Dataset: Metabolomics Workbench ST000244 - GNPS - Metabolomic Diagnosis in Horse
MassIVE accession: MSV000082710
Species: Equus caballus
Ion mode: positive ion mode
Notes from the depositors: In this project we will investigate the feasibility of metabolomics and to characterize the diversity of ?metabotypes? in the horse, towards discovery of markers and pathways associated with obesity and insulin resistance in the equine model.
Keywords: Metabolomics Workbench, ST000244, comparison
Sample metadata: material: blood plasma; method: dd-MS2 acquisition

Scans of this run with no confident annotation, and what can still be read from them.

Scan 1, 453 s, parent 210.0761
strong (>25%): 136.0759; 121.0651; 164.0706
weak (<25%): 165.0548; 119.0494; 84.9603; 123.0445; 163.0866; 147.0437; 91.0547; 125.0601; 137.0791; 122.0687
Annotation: [M+H]+ of C10H11NO4; best candidate, uncertain: N-Formyl-tyrosine, O=CNC(Cc1ccc(O)cc1)C(=O)O. Likely class: Carboxylic acids and derivatives.
Fragment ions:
m/z 91.0547 C7H7+ (loss of C3H5NO4)
m/z 119.0494 C8H7O+ (loss of C2H5NO3)
m/z 121.0651 C8H9O+ (loss of C2H3NO3)
m/z 123.0445 C7H7O2+ (loss of C3H5NO2)
m/z 125.0601 C7H9O2+ (loss of C3H3NO2)
m/z 136.0759 C8H10NO+ (loss of C2H2O3)
m/z 147.0437 C9H7O2+ (loss of CH5NO2)
m/z 164.0706 C9H10NO2+ (loss of CH2O2)
m/z 165.0548 C9H9O3+ (loss of CH3NO)
Possible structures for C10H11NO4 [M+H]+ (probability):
0.66 N-Formyl-tyrosine, O=CNC(Cc1ccc(O)cc1)C(=O)O
0.04 [5-(2-formamidoethyl)-2-hydroxyphenyl] formate, O=CNCCc1ccc(O)c(OC=O)c1
0.30 none of these

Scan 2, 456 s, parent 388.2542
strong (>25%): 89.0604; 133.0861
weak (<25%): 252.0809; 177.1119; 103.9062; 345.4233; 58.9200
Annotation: Likely Octaethylene glycol, OCCOCCOCCOCCOCCOCCOCCOCCO (C16H34O9, [M+NH4]+). Likely class: Organooxygen compounds.
Fragment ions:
m/z 89.0604 C4H9O2+
m/z 133.0861 C6H13O3+
m/z 177.1119 C8H17O4+
Possible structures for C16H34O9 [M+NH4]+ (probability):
0.90 Octaethylene glycol, OCCOCCOCCOCCOCCOCCOCCOCCO
0.10 none of these

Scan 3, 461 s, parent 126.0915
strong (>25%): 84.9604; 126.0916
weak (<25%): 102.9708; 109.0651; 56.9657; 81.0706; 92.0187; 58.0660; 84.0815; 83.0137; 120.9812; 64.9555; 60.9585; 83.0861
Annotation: Tentative composition C7H12NO+. The call may need more than this one scan. Some main peaks are unassigned, so the spectrum may be mixed.

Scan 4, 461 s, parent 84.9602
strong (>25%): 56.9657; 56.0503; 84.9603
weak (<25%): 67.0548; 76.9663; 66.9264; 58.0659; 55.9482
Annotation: Precursor loses CO to 56.9657.

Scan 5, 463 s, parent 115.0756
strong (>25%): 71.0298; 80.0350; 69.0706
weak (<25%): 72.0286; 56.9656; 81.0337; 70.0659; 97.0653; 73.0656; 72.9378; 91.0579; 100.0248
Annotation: C6H11O2+; most likely C6H10O2 as [M+H]+. No structure assigned. Some main peaks are unassigned, so the spectrum may be mixed.

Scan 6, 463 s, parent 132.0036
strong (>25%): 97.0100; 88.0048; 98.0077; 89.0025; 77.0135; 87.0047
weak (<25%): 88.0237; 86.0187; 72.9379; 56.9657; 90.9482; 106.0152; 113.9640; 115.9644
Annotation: No confident match or formula.

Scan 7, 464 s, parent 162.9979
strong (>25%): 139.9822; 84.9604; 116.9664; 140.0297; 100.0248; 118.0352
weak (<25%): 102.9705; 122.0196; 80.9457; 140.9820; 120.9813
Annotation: Likely inorganic or metal-containing ion.

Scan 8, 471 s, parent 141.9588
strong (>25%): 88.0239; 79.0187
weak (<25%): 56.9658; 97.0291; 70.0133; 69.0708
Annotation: Unknown.

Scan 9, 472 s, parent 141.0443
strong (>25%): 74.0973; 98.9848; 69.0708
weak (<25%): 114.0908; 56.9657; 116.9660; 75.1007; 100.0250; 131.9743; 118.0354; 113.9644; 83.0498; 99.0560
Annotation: Small ions: 83.0498 C5H7O+.

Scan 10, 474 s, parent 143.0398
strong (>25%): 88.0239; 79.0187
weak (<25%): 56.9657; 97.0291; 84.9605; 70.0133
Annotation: Unassigned.

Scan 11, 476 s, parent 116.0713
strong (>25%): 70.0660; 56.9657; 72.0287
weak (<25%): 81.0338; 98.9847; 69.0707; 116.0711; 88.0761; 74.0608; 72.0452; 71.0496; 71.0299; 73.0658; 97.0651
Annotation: Likely Proline, O=C(O)C1CCCN1 (C5H9NO2, [M+H]+).

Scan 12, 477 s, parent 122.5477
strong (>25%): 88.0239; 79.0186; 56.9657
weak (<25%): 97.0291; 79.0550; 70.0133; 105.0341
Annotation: Unknown.

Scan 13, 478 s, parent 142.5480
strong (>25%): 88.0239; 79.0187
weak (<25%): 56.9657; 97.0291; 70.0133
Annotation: No confident match or formula.

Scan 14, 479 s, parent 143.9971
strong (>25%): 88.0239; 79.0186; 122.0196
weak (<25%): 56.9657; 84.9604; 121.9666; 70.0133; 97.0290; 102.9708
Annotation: Small ions: 97.0290 C5H5O2+, 79.0186 C5H3O+.

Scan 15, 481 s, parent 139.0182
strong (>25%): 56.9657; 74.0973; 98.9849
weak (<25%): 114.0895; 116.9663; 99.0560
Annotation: Likely inorganic or metal-containing ion.

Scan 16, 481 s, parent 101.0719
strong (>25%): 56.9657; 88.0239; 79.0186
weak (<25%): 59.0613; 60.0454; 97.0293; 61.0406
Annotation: Precursor loses C2H2O to 59.0613. Small ions: 60.0454 C2H6NO+, 59.0613 C2H7N2+.

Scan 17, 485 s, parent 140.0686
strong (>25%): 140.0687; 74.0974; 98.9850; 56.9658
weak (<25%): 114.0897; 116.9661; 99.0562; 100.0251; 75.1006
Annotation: Tentative composition C5H11NNaO2+. The call may need more than this one scan. Some main peaks are unassigned, so the spectrum may be mixed.

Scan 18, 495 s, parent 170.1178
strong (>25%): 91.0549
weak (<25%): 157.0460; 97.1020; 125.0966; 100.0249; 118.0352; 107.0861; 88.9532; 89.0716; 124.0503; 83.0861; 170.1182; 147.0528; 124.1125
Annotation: C9H16NO2+; most likely C9H15NO2 as [M+H]+. No structure assigned.
Fragment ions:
m/z 83.0861 C6H11+ (loss of C3H5NO2)
m/z 91.0549 C7H7+ (loss of C2H9NO2)
m/z 97.1020 C7H13+ (loss of C2H3NO2)
m/z 107.0861 C8H11+ (loss of CH5NO2)
m/z 124.1125 C8H14N+ (loss of CH2O2)
m/z 125.0966 C8H13O+ (loss of CH3NO)
m/z 170.1182 precursor

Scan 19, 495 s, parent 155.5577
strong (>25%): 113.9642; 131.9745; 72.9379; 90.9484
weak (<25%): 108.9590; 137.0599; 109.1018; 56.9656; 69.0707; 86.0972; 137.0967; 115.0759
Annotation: Not annotated.

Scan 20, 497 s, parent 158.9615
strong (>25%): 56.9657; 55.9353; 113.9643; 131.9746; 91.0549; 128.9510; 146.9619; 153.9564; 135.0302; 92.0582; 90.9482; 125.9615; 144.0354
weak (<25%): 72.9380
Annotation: Likely inorganic or metal-containing ion. A better scan would help confirm this.

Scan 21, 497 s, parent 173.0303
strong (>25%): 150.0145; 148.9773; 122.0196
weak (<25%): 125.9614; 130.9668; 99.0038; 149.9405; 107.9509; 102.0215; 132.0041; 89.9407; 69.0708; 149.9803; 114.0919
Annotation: Likely inorganic or metal-containing ion.

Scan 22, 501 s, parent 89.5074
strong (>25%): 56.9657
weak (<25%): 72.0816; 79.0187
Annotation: No confident match or formula.

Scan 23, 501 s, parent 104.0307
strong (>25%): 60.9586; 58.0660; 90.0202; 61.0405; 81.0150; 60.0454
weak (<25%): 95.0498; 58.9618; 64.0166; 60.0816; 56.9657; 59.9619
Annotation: No confident match or formula.

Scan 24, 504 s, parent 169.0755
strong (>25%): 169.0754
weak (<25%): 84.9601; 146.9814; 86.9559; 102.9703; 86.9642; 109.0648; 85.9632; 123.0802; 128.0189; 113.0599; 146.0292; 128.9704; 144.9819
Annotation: Unassigned.

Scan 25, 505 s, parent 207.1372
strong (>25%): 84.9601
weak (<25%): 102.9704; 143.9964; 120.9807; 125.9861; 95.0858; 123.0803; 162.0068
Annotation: Tentative composition C13H19O2+. The call may need more than this one scan. Some main peaks are unassigned, so the spectrum may be mixed.

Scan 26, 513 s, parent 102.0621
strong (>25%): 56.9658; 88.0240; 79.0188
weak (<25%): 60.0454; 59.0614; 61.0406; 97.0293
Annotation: Unknown.

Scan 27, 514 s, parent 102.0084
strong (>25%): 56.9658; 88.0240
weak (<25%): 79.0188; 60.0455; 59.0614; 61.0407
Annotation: Small ions: 79.0188 C5H3O+.

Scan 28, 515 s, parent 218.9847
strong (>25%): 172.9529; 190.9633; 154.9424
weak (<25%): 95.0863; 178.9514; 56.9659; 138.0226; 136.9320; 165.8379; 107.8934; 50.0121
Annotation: Likely inorganic or metal-containing ion.

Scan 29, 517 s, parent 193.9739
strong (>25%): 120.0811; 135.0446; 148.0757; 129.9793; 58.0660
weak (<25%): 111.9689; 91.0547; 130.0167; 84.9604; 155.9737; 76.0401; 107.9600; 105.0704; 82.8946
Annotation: No confident match or formula.
